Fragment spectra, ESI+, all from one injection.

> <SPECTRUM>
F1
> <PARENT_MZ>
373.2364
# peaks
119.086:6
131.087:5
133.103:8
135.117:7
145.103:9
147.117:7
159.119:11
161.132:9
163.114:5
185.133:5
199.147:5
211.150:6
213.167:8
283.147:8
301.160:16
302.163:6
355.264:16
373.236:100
Likely formula C21H34O4 ([M+Na]+, ion C21H34NaO4+). Observed at 5.2 min.

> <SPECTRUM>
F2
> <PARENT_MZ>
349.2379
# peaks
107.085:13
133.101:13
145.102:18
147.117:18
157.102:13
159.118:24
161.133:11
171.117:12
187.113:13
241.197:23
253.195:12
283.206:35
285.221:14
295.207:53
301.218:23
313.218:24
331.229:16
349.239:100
[M+H]+ of C21H32O4; best candidate, uncertain: Alfadolone, CC12CC(=O)C3C(CCC4CC(O)CCC43C)C1CCC2C(=O)CO. Class: Steroids and steroid derivatives. Observed at 4.5 min.
Peaks:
  349.239: precursor
  331.229: C21H31O3+ (loss of H2O)
  313.218: C21H29O2+ (loss of 2 H2O)
  301.218: C20H29O2+ (loss of CH4O2)
  295.207: C21H27O+ (loss of 3 H2O)
  285.221: C20H29O+ (loss of CH2O2 + H2O)
  283.206: C20H27O+ (loss of CH6O3)
  253.195: C19H25+ (loss of C2H8O4)
  241.197: C18H25+ (loss of C3H8O4)
  187.113: C13H15O+ (loss of C8H18O3)
  171.117: C13H15+ (loss of C8H18O4)
  161.133: C12H17+ (loss of C9H16O4)
  159.118: C12H15+ (loss of C9H18O4)
  157.102: C12H13+ (loss of C9H20O4)
  147.117: C11H15+
  145.102: C11H13+
  133.101: C10H13+
  107.085: C8H11+
Chance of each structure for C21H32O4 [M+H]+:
  0.60 Alfadolone, CC12CC(=O)C3C(CCC4CC(O)CCC43C)C1CCC2C(=O)CO
  0.07 CC(=O)C1(O)CCC2C3CCC4CC(O)CCC4(C)C3C(=O)CC21C
  0.05 CC12CCCCC1CCC1C2C2CC3(C(O)O2)C(C(=O)CO)CCC13
  0.04 CC12CCC(O)CC1CCC1C2C(=O)CC2(C)C1CCC(=O)C2(C)O
  0.24 none of these

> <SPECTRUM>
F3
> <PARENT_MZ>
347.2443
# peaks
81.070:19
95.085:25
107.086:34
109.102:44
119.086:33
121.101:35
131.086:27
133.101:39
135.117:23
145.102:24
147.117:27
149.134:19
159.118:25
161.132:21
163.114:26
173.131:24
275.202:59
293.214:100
Likely formula C18H34O6 ([M+H]+, ion C18H35O6+). Observed at 5.3 min.
Peaks:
  293.214: C18H29O3+ (loss of 3 H2O)
  275.202: C18H27O2+ (loss of H8O4)
  161.132: C12H17+ (loss of C6H18O6)
  149.134: C11H17+ (loss of C7H18O6)
  147.117: C11H15+
  145.102: C11H13+
  135.117: C10H15+
  133.101: C10H13+
  131.086: C10H11+
  121.101: C9H13+
  119.086: C9H11+
  109.102: C8H13+
  107.086: C8H11+
  95.085: C7H11+
  81.070: C6H9+
Chance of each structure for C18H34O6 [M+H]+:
  0.30 Phloionic acid, O=C(O)CCCCCCCC(O)C(O)CCCCCCCC(=O)O
  0.03 13-(2,3-dihydroxycyclopentyl)-6,7-dihydroxytridecanoic acid, O=C(O)CCCCC(O)C(O)CCCCCCC1CCC(O)C1O
  0.03 O=C(O)CCCCCCCCC(O)C(O)CCCCCCC(=O)O (in silico)
  0.64 none of these

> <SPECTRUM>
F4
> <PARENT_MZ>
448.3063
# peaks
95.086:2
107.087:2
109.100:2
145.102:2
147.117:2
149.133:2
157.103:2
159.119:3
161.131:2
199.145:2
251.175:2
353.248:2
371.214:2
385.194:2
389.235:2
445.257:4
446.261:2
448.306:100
Ion formula probably C26H42NO5+. Observed at 5.4 min.

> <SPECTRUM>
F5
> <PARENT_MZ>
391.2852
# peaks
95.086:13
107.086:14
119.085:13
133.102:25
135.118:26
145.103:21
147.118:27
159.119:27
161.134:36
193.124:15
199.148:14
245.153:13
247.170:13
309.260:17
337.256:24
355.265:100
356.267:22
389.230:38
Likely formula C24H38O4 ([M+H]+, ion C24H39O4+). Class: Steroids and steroid derivatives. Observed at 5.4 min.
Peaks:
  355.265: C24H35O2+ (loss of 2 H2O)
  309.260: C23H33+ (loss of CH6O4)
  247.170: C16H23O2+ (loss of C8H16O2)
  245.153: C16H21O2+ (loss of C8H18O2)
  199.148: C15H19+ (loss of C9H20O4)
  193.124: C12H17O2+ (loss of C12H22O2)
  147.118: C11H15+
  135.118: C10H15+
  133.102: C10H13+
  119.085: C9H11+
  107.086: C8H11+
  95.086: C7H11+
Chance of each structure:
  0.16 CC(CCC(=O)O)C1CCC2C3CC(=O)C4CC(O)CCC4(C)C3CCC12C as [M+H]+
  0.06 3beta,7beta-Dihydroxychol-5-en-24-oic Acid, CC(CCC(=O)O)C1CCC2C3C(O)C=C4CC(O)CCC4(C)C3CCC12C as [M+H]+
  0.04 Muricholic acid, CC(CCC(=O)O)C1CCC2C3C(O)C(O)C4CC(O)CCC4(C)C3CCC12C as [M+H-H2O]+
  0.04 12alpha-hydroxy-3-oxo-5beta-cholan-24-oate, CC(CCC(=O)O)C1CCC2C3CCC4CC(=O)CCC4(C)C3CC(O)C12C as [M+H]+
  0.70 none of these

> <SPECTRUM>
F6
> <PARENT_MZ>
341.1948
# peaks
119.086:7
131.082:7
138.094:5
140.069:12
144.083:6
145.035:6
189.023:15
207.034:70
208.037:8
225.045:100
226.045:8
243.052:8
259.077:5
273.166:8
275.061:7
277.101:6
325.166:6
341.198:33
Low-mass fragments fit 131.082 C5H11N2O2+, 119.086 C9H11+. Observed at 4.8 min.

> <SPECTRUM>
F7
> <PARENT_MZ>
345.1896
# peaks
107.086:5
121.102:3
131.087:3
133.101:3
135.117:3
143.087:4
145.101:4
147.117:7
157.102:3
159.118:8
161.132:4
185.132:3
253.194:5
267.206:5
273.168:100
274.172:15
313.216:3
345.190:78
Likely formula C15H30O7 ([M+Na]+, ion C15H30NaO7+). A better scan would help confirm this. Observed at 4.6 min.
Peaks:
  345.190: precursor
  273.168: C12H26NaO5+ (loss of C3H4O2)
  159.118: C12H15+ (loss of C3H15NaO7)
  147.117: C11H15+ (loss of C4H15NaO7)
  145.101: C11H13+
  143.087: C11H11+
  107.086: C8H11+
Chance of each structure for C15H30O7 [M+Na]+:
  0.39 CCCCOCCOCCOCCOCCOCCC(=O)O
  0.07 CC(O)COC(C)COC(C)COC(C)COCCC(=O)O
  0.54 none of these

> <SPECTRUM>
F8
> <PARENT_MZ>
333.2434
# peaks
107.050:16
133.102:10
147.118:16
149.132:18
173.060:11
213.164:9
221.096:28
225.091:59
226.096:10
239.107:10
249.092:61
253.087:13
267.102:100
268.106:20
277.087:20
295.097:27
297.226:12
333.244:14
Likely formula C21H32O3 ([M+H]+, ion C21H33O3+). Much of the strong signal is not assigned to this ion. Observed at 4.5 min.

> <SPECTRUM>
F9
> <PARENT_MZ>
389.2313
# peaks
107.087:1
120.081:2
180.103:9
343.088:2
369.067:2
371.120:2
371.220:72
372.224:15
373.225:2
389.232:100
Likely Arbaprostil, CCCCCC(C)(O)C=CC1C(O)CC(=O)C1CC=CCCCC(=O)O (C21H34O5, [M+Na]+). Class: Fatty Acyls. Observed at 4.5 min.
Peaks:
  389.232: precursor
  371.220: C21H32NaO4+ (loss of H2O)
Chance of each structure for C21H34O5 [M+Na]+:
  0.74 Arbaprostil, CCCCCC(C)(O)C=CC1C(O)CC(=O)C1CC=CCCCC(=O)O
  0.26 none of these

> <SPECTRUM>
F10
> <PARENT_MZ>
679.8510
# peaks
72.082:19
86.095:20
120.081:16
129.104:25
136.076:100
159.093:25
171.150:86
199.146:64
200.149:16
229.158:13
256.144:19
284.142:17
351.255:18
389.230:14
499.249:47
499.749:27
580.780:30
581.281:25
Low-mass fragments fit 171.150 C9H19N2O+, 136.076 C8H10NO+, 120.081 C8H10N+, 72.082 C4H10N+. Observed at 4.6 min.

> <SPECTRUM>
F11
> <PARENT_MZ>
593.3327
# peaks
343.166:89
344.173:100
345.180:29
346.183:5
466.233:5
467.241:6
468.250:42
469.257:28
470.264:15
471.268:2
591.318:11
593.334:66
Likely formula C33H44N4O6 ([M+H]+, ion C33H45N4O6+). Class: Tetrapyrroles and derivatives. Observed at 4.8 min.
Peaks:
  593.334: precursor
  470.264: C26H36N3O5+ (loss of C7H9NO)
  469.257: C28H37O6+ (loss of C5H8N4)
  468.250: C26H34N3O5+ (loss of C7H11NO)
  466.233: C26H32N3O5+ (loss of C7H13NO)
  344.173: C19H24N2O4+•
  343.166: C19H23N2O4+
Chance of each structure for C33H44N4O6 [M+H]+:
  0.12 CCC1=C(C)C(=O)NC1CC1=NC(=Cc2[nH]c(CC3NC(=O)C(CC)C3C)c(C)c2CCC(=O)O)C(CCC(=O)O)=C1C (in silico)
  0.04 CCC=C(C)C(Cc1[nH]c(C=C2N=C(CC3NC(=O)C(C)=C3CC)C(C)=C2CCC(=O)O)c(CCC(=O)O)c1C)NC=O
  0.84 none of these

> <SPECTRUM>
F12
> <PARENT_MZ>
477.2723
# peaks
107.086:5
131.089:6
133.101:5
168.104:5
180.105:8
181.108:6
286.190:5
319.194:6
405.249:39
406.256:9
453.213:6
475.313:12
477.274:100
Low-mass fragments fit 133.101 C10H13+, 107.086 C8H11+. Observed at 4.9 min.

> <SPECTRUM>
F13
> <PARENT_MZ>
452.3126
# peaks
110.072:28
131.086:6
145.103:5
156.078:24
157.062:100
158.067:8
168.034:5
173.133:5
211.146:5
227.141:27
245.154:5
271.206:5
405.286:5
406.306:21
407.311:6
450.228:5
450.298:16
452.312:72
Likely formula C24H41N3O5 ([M+H]+, ion C24H42N3O5+). A better scan would help confirm this. Observed at 5.0 min.
Peaks:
  452.312: precursor
  406.306: C23H40N3O3+ (loss of CH2O2)
  271.206: C19H27O+ (loss of C5H15N3O4)
  245.154: C16H21O2+
  227.141: C11H19N2O3+
  173.133: C13H17+
  157.062: C6H9N2O3+
  156.078: C6H10N3O2+
  131.086: C10H11+
  110.072: C5H8N3+
Chance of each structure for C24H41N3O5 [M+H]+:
  0.11 O=C(O)CCCCCCCCCCCCCCCCC(=O)NC(Cc1cnc[nH]1)C(=O)O (in silico)
  0.89 none of these

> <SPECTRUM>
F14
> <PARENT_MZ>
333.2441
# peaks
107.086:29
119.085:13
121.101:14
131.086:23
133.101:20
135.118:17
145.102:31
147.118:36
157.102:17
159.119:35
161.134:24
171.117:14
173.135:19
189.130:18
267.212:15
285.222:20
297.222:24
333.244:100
Tentatively Alfaxalone, CC(=O)C1CCC2C3CCC4CC(O)CCC4(C)C3C(=O)CC12C or a related isomer (C21H32O3, [M+H]+). Class: Steroids and steroid derivatives. Observed at 5.1 min.
Peaks:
  333.244: precursor
  297.222: C21H29O+ (loss of 2 H2O)
  285.222: C20H29O+ (loss of CH4O2)
  267.212: C20H27+ (loss of CH6O3)
  171.117: C13H15+ (loss of C8H18O3)
  161.134: C12H17+ (loss of C9H16O3)
  157.102: C12H13+ (loss of C9H20O3)
  147.118: C11H15+ (loss of C10H18O3)
  145.102: C11H13+ (loss of C10H20O3)
  135.118: C10H15+ (loss of C11H18O3)
  133.101: C10H13+
  131.086: C10H11+
  121.101: C9H13+
  119.085: C9H11+
  107.086: C8H11+
Chance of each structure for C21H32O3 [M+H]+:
  0.47 Alfaxalone, CC(=O)C1CCC2C3CCC4CC(O)CCC4(C)C3C(=O)CC12C
  0.06 CC(=O)C1CCC2C3CCC4CC(O)CCC4(C)C3C3OC3C12C
  0.47 none of these

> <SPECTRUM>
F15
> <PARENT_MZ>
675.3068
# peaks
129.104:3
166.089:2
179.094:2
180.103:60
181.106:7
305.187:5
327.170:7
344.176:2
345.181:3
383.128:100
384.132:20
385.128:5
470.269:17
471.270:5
Formula candidates: C37H47N4O4S2+, score 0.11. Observed at 5.0 min.

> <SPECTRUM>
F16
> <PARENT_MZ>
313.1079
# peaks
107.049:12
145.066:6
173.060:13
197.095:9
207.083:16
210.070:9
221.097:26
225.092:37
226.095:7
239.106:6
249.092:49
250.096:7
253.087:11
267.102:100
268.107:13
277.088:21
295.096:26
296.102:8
Likely formula C18H16O5 ([M+H]+, ion C18H17O5+). Observed at 4.5 min.
Peaks:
  295.096: C18H15O4+ (loss of H2O)
  277.088: C18H13O3+ (loss of 2 H2O)
  267.102: C17H15O3+ (loss of CH2O2)
  253.087: C16H13O3+ (loss of C2H4O2)
  249.092: C17H13O2+ (loss of CH2O2 + H2O)
  239.106: C16H15O2+ (loss of C2H2O3)
  225.092: C15H13O2+ (loss of C3H4O3)
  221.097: C16H13O+ (loss of C2H4O4)
  173.060: C11H9O2+ (loss of C7H8O3)
  145.066: C10H9O+ (loss of C8H8O4)
  107.049: C7H7O+

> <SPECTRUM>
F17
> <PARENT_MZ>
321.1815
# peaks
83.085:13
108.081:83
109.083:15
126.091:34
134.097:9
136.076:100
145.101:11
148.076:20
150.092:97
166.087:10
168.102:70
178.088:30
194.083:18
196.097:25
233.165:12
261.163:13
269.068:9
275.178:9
Likely formula C17H24N2O4 ([M+H]+, ion C17H25N2O4+). A better scan would help confirm this. Observed at 4.7 min.
Peaks:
  233.165: C14H21N2O+ (loss of C3H4O3)
  196.097: C10H14NO3+ (loss of C7H11NO)
  168.102: C9H14NO2+ (loss of C8H11NO2)
  166.087: C9H12NO2+ (loss of C8H13NO2)
  150.092: C9H12NO+ (loss of C8H13NO3)
  148.076: C9H10NO+ (loss of C8H15NO3)
  145.101: C11H13+ (loss of C6H12N2O4)
  136.076: C8H10NO+ (loss of C9H15NO3)
  134.097: C9H12N+ (loss of C8H13NO4)
  126.091: C7H12NO+ (loss of C10H13NO3)
  108.081: C7H10N+
  83.085: C6H11+

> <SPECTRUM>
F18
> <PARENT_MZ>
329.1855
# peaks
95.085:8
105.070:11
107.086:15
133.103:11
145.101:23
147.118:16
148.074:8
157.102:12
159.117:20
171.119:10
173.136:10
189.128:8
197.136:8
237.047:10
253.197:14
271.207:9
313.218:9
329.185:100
Low-mass fragments fit 159.117 C12H15+, 157.102 C12H13+, 147.118 C11H15+, 145.101 C11H13+, 107.086 C8H11+, 105.070 C8H9+, 95.085 C7H11+. Observed at 5.1 min.

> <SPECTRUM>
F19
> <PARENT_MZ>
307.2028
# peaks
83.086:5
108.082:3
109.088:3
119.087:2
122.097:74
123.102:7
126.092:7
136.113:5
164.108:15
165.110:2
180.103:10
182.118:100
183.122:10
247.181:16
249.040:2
Ion formula probably C17H27N2O3+. Observed at 5.1 min.
Peaks:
  247.181: C15H23N2O+ (loss of C2H4O2)
  182.118: C10H16NO2+ (loss of C7H11NO)
  180.103: C10H14NO2+ (loss of C7H13NO)
  164.108: C10H14NO+ (loss of C7H13NO2)
  136.113: C9H14N+ (loss of C8H13NO3)
  126.092: C7H12NO+ (loss of C10H15NO2)
  122.097: C8H12N+ (loss of C9H15NO3)
  83.086: C6H11+

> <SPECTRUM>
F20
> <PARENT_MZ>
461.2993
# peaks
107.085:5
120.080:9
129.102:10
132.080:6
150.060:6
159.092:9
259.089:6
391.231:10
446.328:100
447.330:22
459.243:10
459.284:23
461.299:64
Low-mass fragments fit 159.092 C10H11N2+, 107.085 C8H11+. Observed at 4.8 min.

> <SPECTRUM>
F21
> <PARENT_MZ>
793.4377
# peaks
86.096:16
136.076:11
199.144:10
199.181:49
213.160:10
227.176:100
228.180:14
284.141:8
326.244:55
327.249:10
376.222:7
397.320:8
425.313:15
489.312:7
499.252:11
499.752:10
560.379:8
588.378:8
Low-mass fragments fit 136.076 C8H10NO+, 86.096 C5H12N+. Observed at 5.0 min.

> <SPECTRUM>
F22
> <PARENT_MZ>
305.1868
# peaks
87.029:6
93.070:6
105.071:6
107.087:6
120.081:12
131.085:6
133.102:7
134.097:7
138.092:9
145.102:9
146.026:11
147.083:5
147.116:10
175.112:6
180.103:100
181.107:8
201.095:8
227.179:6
Ion formula probably C17H25N2O3+. Observed at 4.5 min.
Peaks:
  180.103: C10H14NO2+ (loss of C7H11NO)
  175.112: C12H15O+ (loss of C5H10N2O2)
  145.102: C11H13+ (loss of C6H12N2O3)
  138.092: C8H12NO+ (loss of C9H13NO2)
  134.097: C9H12N+ (loss of C8H13NO3)
  133.102: C10H13+ (loss of C7H12N2O3)
  131.085: C10H11+ (loss of C7H14N2O3)
  120.081: C8H10N+ (loss of C9H15NO3)
  105.071: C8H9+
  93.070: C7H9+

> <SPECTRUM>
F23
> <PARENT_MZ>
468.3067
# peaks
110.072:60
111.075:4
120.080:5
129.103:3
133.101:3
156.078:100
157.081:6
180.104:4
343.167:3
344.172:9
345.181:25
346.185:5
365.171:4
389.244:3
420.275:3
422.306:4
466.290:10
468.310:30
Likely formula C24H41N3O6 ([M+H]+, ion C24H42N3O6+). A better scan would help confirm this. Observed at 4.7 min.
Peaks:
  468.310: precursor
  156.078: C6H10N3O2+
  120.080: C8H10N+
  110.072: C5H8N3+
Chance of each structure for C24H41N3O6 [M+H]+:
  0.14 CCCCCCCCC1OOC(CCCCCCCC(=O)NC(Cc2cnc[nH]2)C(=O)O)O1 (in silico)
  0.86 none of these

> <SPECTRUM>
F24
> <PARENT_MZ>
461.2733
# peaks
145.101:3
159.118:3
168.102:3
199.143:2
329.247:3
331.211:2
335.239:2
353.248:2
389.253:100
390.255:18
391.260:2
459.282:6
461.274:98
Likely formula C21H42O9 ([M+Na]+, ion C21H42NaO9+). Observed at 5.3 min.
Chance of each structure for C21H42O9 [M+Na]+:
  0.24 CC(O)COC(C)COC(C)COC(C)COC(C)COC(C)COCCC(=O)O
  0.11 CC(O)COC(C)COC(C)COC(C)COC(C)COC(C)COC(C)C(=O)O (in silico)
  0.65 none of these

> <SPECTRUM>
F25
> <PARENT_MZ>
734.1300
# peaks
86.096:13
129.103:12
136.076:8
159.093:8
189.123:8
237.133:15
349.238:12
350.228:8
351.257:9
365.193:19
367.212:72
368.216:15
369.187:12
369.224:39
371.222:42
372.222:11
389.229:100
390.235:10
Low-mass fragments fit 129.103 C6H13N2O+, 86.096 C5H12N+. Observed at 4.6 min.

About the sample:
Sample origin: Rattus norvegicus
MS platform: impact
Material: cecal content
Method: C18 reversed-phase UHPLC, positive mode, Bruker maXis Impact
